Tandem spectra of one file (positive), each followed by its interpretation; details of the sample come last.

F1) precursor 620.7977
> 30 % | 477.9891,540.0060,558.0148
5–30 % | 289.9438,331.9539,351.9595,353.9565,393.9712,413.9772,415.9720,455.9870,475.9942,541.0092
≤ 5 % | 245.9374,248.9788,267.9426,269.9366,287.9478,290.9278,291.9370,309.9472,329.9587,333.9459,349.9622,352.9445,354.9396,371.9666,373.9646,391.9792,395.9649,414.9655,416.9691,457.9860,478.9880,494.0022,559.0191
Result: Likely inorganic or metal-containing ion. (p = 0.80). Eluted at 198 s.

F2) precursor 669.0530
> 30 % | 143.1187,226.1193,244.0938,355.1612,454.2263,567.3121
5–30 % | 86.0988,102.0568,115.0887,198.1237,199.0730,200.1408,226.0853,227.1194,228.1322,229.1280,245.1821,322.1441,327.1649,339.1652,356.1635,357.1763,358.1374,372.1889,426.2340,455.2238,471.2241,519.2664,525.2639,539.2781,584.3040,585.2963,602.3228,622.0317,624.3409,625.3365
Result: Small ions: 143.1187 C7H15N2O+. No confident formula. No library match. Eluted at 268 s.

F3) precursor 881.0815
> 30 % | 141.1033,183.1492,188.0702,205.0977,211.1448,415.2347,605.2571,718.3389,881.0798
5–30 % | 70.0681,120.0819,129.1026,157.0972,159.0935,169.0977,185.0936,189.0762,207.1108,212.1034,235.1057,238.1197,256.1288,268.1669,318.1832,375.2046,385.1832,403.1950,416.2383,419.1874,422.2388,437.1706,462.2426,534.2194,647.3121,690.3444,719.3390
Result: Small ions: 169.0977 C8H13N2O2+, 141.1033 C7H13N2O+, 129.1026 C6H13N2O+. No confident formula. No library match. Eluted at 277 s.

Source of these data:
Source given for the study: food metagenome
Mass spectrometer: maXis
Extract: ethanol
Material: yogurt
Method: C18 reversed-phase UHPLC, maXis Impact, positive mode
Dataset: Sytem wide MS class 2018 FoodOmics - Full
